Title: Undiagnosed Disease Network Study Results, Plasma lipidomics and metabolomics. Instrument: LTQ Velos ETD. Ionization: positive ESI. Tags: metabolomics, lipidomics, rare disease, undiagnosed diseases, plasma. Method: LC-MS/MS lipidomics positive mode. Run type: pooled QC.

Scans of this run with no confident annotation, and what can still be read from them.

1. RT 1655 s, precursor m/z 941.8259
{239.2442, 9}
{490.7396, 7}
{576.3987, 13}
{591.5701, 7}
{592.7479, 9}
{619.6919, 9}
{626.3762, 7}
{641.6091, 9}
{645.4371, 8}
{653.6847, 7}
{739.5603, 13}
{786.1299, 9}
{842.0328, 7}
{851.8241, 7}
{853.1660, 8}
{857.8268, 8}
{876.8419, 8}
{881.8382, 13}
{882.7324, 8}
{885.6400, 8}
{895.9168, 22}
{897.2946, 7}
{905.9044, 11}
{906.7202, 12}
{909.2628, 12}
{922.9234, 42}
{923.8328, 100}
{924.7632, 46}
Ion formula probably C59H109N2O6+. This ion alone may not settle the call.

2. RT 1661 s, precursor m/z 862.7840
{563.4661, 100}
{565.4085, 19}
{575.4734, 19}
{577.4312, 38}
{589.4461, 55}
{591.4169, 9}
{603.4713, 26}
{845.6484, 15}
The ion is C54H104NO6+. A better scan would help confirm this. Some main peaks are unassigned, so the spectrum may be mixed.

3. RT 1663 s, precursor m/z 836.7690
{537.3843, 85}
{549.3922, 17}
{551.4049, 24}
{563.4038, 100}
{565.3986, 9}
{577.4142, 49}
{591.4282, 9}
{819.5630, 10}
The ion is C52H102NO6+. A better scan would help confirm this. Some main peaks are unassigned, so the spectrum may be mixed.

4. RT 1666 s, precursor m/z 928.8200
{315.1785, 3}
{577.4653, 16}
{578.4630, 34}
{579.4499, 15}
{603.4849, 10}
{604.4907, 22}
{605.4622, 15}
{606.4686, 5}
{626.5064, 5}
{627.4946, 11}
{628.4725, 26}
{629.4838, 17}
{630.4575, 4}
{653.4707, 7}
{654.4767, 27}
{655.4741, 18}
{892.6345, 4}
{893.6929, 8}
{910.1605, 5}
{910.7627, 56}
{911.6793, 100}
Ion formula probably C59H108NO6+. What was isolated is the M+2 isotope of that ion.

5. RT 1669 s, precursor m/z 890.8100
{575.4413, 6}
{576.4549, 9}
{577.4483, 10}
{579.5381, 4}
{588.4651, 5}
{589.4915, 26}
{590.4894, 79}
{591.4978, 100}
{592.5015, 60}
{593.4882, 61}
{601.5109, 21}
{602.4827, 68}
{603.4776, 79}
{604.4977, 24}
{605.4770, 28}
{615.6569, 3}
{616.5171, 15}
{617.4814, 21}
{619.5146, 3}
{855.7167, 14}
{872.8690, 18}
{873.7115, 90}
The ion is C56H106NO6+. What was isolated is the M+2 isotope of that ion.

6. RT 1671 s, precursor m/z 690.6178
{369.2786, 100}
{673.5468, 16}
Tentatively the lipid CE 20:4 (C47H76O2, [M+NH4]+). Confidence 0.64.
Peak formulas, by exact mass: 369.2786 C25H37O2+

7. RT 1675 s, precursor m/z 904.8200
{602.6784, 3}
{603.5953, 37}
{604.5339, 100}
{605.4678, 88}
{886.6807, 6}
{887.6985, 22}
Ion formula probably C57H108NO6+. What was isolated is the M+2 isotope of that ion.

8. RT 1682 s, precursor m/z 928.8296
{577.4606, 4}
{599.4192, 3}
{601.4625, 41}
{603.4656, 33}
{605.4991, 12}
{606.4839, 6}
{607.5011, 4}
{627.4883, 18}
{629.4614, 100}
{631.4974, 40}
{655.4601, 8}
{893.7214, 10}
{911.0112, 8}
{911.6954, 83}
The ion is C59H110NO6+. A better scan would help confirm this. Some main peaks are unassigned, so the spectrum may be mixed.

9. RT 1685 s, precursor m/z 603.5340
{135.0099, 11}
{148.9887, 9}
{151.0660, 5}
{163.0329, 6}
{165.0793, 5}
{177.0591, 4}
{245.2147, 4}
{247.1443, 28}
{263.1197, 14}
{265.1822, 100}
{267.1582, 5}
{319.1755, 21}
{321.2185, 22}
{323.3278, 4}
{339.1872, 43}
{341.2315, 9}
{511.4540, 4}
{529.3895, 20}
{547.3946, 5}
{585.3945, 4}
The ion is C39H71O4+. A better scan would help confirm this.

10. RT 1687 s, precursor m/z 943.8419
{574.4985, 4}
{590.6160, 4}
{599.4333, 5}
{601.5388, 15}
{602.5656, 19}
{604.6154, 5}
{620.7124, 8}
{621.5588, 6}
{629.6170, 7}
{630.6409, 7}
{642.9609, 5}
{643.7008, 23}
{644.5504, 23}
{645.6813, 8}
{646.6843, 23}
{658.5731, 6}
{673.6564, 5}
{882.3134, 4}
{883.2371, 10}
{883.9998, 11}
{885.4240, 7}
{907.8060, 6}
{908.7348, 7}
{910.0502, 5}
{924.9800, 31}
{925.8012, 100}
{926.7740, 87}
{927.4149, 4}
Ion formula probably C59H111N2O6+. This ion alone may not settle the call.

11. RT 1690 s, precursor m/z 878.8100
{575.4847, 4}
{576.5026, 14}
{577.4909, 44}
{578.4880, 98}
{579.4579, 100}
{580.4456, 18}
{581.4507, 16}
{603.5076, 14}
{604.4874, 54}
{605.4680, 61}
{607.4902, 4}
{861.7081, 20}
Ion formula probably C55H106NO6+. What was isolated is the M+2 isotope of that ion.

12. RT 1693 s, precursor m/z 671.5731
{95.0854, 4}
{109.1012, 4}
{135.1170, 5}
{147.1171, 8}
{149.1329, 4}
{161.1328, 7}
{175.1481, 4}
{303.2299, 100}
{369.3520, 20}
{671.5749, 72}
Tentatively the lipid CE 18:2 (C45H76O2, [M+Na]+). Confidence 0.58.
Peak formulas, by exact mass: 671.5749 precursor; 369.3520 C27H45+; 303.2299 C18H32NaO2+; 161.1328 C12H17+; 147.1171 C11H15+; 135.1170 C10H15+

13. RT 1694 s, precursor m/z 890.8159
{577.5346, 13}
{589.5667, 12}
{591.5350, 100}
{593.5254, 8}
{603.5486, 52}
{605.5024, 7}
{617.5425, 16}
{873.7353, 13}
Ion formula probably C56H108NO6+.

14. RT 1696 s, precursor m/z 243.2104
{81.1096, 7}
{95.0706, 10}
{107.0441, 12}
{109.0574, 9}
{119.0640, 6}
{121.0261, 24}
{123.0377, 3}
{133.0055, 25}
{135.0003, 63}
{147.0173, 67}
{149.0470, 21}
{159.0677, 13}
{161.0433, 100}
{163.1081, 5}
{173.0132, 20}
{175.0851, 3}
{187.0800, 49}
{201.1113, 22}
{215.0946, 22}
The ion is C18H27+. A better scan would help confirm this. Some main peaks are unassigned, so the spectrum may be mixed.

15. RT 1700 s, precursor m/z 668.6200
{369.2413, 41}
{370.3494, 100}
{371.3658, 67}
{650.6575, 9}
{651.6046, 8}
Ion formula probably C41H82NO5+. A better scan would help confirm this.

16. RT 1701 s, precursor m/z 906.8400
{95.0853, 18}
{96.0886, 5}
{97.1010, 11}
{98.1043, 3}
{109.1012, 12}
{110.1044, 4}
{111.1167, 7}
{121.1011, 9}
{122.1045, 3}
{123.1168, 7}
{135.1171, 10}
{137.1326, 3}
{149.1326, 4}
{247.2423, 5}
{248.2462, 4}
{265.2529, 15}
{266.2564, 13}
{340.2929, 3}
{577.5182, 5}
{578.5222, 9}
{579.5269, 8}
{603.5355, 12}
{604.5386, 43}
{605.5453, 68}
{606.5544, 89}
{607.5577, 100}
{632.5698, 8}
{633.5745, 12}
Ion formula probably C57H110NO6+. What was isolated is the M+2 isotope of that ion.

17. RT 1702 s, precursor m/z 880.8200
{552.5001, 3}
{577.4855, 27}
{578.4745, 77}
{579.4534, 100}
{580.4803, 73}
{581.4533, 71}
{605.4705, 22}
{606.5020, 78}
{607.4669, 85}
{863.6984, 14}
Ion formula probably C55H108NO6+. What was isolated is the M+2 isotope of that ion.

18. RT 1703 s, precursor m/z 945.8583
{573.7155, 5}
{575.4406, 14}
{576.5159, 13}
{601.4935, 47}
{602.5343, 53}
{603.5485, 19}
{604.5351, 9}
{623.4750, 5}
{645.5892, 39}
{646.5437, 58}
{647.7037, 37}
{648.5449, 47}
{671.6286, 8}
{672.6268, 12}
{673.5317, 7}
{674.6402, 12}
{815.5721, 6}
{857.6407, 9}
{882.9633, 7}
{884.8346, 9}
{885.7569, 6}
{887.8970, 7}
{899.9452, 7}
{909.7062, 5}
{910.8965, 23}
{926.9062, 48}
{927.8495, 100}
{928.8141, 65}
Ion formula probably C59H113N2O6+. This ion alone may not settle the call. Confidence 0.78.
Peak formulas, by exact mass: 927.8495 C59H111N2O5+ (H2O lost); 671.6286 C40H83N2O5+; 648.5449 C39H72N2O5+•; 646.5437 C40H72NO5+; 603.5485 C38H71N2O3+; 602.5343 C35H72NO6+

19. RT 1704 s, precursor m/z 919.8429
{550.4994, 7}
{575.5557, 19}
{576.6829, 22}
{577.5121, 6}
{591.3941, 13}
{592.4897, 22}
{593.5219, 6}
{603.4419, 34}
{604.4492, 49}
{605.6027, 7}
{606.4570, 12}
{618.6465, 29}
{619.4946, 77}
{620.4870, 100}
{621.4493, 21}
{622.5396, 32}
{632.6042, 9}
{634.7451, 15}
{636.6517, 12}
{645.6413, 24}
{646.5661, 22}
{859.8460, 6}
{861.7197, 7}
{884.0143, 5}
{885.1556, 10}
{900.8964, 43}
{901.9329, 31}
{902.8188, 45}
Ion formula probably C57H111N2O6+. This ion alone may not settle the call. Some main peaks are unassigned, so the spectrum may be mixed.
